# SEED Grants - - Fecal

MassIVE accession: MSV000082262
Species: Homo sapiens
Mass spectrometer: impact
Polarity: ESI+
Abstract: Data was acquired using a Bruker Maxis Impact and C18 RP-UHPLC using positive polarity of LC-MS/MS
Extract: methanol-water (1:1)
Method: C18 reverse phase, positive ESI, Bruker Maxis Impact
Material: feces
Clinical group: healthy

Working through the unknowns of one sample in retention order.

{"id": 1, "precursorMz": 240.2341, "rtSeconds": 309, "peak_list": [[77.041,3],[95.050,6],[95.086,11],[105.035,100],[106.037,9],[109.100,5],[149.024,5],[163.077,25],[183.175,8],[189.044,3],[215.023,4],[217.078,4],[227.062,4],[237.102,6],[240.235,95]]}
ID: Ion formula probably C15H30NO+.

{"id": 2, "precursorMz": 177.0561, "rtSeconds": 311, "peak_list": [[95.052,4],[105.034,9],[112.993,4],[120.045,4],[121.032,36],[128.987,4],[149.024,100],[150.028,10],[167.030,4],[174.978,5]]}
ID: Ion formula C10H9O3+; adduct and structure open. This scan alone may not settle the call.
Annotated peaks: 105.034 = C7H5O+ (C3H4O2 lost); 149.024 = C8H5O3+ (C2H4 lost)
Candidates for C10H10O4 [M+H-H2O]+, with the chance of each: Monoethyl phthalate, CCOC(=O)c1ccccc1C(=O)O (0.32); something else (0.68)

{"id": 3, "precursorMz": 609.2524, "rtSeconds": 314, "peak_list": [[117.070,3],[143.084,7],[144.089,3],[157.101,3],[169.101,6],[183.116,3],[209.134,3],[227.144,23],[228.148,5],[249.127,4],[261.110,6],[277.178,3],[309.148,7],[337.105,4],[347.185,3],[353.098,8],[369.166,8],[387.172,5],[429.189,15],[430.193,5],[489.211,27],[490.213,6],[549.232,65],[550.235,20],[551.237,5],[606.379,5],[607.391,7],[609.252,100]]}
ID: C28H42NaO13+; most likely C28H42O13 as [M+Na]+. No structure assigned. This scan alone may not settle the call.
Annotated peaks: 117.070 = C9H9+; 209.134 = C16H17+; 227.144 = C16H19O+; 369.166 = C20H26NaO5+; 429.189 = C22H30NaO7+ (C6H12O6 lost); 549.232 = C26H38NaO11+ (C2H4O2 lost); 609.252 = C28H42NaO13+ (precursor)

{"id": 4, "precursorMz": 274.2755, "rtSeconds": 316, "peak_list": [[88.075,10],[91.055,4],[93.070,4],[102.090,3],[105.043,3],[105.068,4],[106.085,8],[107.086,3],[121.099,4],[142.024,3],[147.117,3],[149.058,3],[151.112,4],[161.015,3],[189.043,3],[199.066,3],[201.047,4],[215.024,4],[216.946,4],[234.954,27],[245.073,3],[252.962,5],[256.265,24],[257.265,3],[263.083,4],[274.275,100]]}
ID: Ion formula probably C16H36NO2+.

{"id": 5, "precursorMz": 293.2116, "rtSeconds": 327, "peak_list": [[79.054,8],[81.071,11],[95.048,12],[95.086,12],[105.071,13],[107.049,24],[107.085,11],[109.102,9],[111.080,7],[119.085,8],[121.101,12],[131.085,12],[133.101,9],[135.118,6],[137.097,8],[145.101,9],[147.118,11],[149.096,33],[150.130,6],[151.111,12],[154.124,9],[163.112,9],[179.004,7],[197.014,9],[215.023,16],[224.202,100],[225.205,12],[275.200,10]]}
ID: Ion formula C18H29O3+; adduct and structure open. This scan alone may not settle the call.
Annotated peaks: 79.054 = C6H7+; 81.071 = C6H9+; 95.048 = C6H7O+ (C12H22O2 lost); 95.086 = C7H11+ (C11H18O3 lost); 105.071 = C8H9+ (C10H20O3 lost); 107.049 = C7H7O+ (C11H22O2 lost); 107.085 = C8H11+ (C10H18O3 lost); 109.102 = C8H13+ (C10H16O3 lost); 111.080 = C7H11O+ (C11H18O2 lost); 119.085 = C9H11+ (C9H18O3 lost); 121.101 = C9H13+ (C9H16O3 lost); 131.085 = C10H11+ (C8H18O3 lost); 133.101 = C10H13+ (C8H16O3 lost); 135.118 = C10H15+ (C8H14O3 lost); 137.097 = C9H13O+ (C9H16O2 lost); 145.101 = C11H13+ (C7H16O3 lost); 147.118 = C11H15+ (C7H14O3 lost); 149.096 = C10H13O+ (C8H16O2 lost); 151.111 = C10H15O+ (C8H14O2 lost); 163.112 = C11H15O+ (C7H14O2 lost); 275.200 = C18H27O2+ (H2O lost)

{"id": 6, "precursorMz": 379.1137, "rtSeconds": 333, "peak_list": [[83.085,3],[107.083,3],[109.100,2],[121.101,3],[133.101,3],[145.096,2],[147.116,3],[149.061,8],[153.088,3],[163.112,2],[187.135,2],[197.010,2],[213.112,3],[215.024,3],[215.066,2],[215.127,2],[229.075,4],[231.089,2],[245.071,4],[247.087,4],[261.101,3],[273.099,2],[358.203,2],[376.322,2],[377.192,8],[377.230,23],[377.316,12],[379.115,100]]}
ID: Small ions: 145.096 C6H13N2O2+, 83.085 C6H11+. No confident formula. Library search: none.

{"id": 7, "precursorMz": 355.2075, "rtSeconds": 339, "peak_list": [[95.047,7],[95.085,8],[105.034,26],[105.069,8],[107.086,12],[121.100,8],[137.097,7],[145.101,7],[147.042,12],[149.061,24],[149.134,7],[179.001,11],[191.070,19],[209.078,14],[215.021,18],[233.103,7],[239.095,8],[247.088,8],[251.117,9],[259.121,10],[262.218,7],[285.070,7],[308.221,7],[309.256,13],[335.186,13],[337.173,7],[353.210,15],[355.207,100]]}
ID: Small ions: 149.134 C11H17+. No confident formula. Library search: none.

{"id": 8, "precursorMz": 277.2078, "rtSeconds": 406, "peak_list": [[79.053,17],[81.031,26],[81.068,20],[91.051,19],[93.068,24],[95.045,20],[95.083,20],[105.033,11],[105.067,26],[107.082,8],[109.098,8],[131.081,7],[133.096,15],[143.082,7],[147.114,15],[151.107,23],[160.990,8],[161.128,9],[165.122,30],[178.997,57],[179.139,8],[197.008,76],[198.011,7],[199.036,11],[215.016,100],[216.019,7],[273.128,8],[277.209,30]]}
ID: Small ions: 133.096 C5H13N2O2+. No confident formula. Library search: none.

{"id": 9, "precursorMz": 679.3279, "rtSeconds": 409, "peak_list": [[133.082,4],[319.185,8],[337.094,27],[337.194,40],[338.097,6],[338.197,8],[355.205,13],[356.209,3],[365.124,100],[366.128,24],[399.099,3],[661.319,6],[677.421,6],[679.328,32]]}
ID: Tentative formulas, best first: C37H47N2O10+ (score 0.30, explains 90%). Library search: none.

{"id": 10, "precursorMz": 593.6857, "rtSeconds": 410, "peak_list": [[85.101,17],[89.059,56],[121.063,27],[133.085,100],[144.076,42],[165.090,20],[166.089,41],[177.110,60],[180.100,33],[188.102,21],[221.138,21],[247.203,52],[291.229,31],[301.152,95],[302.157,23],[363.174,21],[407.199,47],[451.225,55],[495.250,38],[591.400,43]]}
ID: Small ions: 89.059 C4H9O2+, 85.101 C6H13+. No confident formula. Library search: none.

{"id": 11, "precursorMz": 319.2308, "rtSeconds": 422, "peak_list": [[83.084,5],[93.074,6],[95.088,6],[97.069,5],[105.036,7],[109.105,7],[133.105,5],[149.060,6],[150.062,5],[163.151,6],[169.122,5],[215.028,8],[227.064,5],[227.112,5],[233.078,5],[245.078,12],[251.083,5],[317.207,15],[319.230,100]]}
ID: Ion formula probably C20H31O3+. This scan alone may not settle the call.

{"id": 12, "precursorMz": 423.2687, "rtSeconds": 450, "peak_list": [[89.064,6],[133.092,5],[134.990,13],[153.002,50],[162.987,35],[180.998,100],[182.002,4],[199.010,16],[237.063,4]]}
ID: Tentative formulas, best first: C23H39N2O3S+ (score 0.15, explains 83%). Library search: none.

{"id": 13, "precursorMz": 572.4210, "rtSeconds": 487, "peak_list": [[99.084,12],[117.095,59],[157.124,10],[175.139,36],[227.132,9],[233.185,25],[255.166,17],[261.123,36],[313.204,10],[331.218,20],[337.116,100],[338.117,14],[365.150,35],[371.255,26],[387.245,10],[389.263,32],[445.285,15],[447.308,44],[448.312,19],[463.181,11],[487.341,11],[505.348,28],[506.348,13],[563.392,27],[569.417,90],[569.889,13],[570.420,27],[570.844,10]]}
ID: Ion formula probably C31H58NO8+. The call may need more than this one scan. Much of the strong signal is not assigned to this ion.

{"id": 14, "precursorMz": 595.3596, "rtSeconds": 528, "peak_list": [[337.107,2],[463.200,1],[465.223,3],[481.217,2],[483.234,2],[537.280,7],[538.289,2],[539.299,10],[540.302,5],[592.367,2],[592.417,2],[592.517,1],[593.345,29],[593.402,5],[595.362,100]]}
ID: Precursor loses C4H8 to 539.299. Tentative formulas, best first: C29H56O10P+ (score 0.12, explains 75%). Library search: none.

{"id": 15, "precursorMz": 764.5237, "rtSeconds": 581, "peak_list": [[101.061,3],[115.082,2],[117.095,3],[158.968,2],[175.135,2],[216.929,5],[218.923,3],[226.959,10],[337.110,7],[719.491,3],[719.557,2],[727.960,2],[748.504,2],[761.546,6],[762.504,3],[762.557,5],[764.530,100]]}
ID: Ion formula probably C43H75NO8P+. This scan alone may not settle the call.

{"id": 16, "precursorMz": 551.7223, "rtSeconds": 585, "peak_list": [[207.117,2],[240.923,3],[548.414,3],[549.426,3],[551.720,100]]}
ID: Likely inorganic or metal-containing ion. This scan alone may not settle the call.

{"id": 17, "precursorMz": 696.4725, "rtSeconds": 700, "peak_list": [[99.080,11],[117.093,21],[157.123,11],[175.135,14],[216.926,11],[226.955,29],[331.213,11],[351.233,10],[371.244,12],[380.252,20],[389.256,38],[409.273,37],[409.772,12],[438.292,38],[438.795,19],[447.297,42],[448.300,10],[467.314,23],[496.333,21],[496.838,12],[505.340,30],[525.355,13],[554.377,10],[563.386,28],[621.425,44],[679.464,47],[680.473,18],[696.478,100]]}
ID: Tentative formulas, best first: C35H72NO8P2+ (score 0.11, explains 89%). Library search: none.
